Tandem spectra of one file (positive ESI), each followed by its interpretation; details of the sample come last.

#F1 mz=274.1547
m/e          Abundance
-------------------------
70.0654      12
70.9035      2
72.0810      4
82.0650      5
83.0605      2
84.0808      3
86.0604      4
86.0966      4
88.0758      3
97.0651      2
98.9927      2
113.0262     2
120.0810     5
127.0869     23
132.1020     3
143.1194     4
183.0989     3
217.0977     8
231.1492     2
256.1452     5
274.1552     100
Best ion formula, uncertain: C15H20N3O2+. Confidence 0.68. RT = 1.7 min.
Assigned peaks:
- 70.0654 C4H8N+
- 72.0810 C4H10N+
- 82.0650 C5H8N+ loss of C10H12N2O2
- 83.0605 C4H7N2+ loss of C11H13NO2
- 84.0808 C5H10N+ loss of C10H10N2O2
- 86.0604 C4H8NO+ loss of C11H12N2O
- 86.0966 C5H12N+ loss of C10H8N2O2
- 88.0758 C4H10NO+ loss of C11H10N2O
- 97.0651 C6H9O+ loss of C9H11N3O
- 120.0810 C8H10N+ loss of C7H10N2O2
- 127.0869 C6H11N2O+ loss of C9H9NO
- 132.1020 C6H14NO2+ loss of C9H6N2
- 217.0977 C12H13N2O2+ loss of C3H7N
- 231.1492 C14H19N2O+ loss of HNCO
- 256.1452 C15H18N3O+ loss of H2O
- 274.1552 C15H20N3O2+ (precursor)

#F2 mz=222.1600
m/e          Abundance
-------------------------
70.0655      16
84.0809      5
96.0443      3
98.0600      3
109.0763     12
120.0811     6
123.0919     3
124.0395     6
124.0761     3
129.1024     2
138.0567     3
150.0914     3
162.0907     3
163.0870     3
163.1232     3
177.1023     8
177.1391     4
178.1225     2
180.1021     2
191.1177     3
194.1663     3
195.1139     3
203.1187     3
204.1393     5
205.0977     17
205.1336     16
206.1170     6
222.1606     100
Composition C12H20N3O+; not identified further. Confidence 0.91. RT = 2.1 min.
Assigned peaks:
- 70.0655 C4H8N+ loss of C8H12N2O
- 84.0809 C5H10N+ loss of C7H10N2O
- 96.0443 C5H6NO+ loss of C7H14N2
- 98.0600 C5H8NO+ loss of C7H12N2
- 109.0763 C6H9N2+ loss of C6H11NO
- 120.0811 C8H10N+ loss of C4H10N2O
- 123.0919 C7H11N2+ loss of C5H9NO
- 124.0761 C7H10NO+ loss of C5H10N2
- 129.1024 C6H13N2O+ loss of C6H7N
- 150.0914 C9H12NO+ loss of C3H8N2
- 162.0907 C10H12NO+ loss of C2H8N2
- 163.0870 C9H11N2O+ loss of C3H9N
- 163.1232 C10H15N2+ loss of C2H5NO
- 177.1023 C10H13N2O+ loss of C2H7N
- 177.1391 C11H17N2+ loss of CH3NO
- 178.1225 C11H16NO+ loss of CH4N2
- 191.1177 C11H15N2O+ loss of CH5N
- 194.1663 C11H20N3+ loss of CO
- 205.1336 C12H17N2O+ loss of NH3
- 222.1606 C12H20N3O+ (precursor)

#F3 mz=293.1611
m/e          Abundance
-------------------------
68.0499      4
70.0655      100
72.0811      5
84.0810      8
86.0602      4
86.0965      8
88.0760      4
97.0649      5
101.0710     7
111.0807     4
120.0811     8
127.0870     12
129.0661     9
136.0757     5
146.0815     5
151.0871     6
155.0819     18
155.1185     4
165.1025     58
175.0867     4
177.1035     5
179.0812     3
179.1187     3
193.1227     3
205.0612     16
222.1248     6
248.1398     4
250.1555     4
Best ion formula, uncertain: C14H21N4O3+. Confidence 0.57. RT = 2.1 min.
Assigned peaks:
- 68.0499 C4H6N+
- 70.0655 C4H8N+
- 72.0811 C4H10N+
- 84.0810 C5H10N+
- 86.0965 C5H12N+
- 88.0760 C4H10NO+
- 97.0649 C6H9O+ loss of C8H12N4O2
- 101.0710 C4H9N2O+ loss of C10H12N2O2
- 120.0811 C8H10N+ loss of C6H11N3O3
- 127.0870 C6H11N2O+ loss of C8H10N2O2
- 129.0661 C5H9N2O2+ loss of C9H12N2O
- 136.0757 C8H10NO+ loss of C6H11N3O2
- 146.0815 C6H12NO3+ loss of C8H9N3
- 151.0871 C8H11N2O+ loss of C6H10N2O2
- 155.0819 C7H11N2O2+ loss of C7H10N2O
- 165.1025 C9H13N2O+ loss of C5H8N2O2
- 177.1035 C10H13N2O+ loss of C4H8N2O2
- 205.0612 C10H9N2O3+ loss of C4H12N2
- 222.1248 C11H16N3O2+ loss of C3H5NO

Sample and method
Source: Homo sapiens
Mass spectrometer: Q Exactive
Sample: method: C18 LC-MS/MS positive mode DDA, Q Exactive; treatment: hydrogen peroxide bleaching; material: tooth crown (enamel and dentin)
Project: phase 3 300 human teeth samples
Keywords: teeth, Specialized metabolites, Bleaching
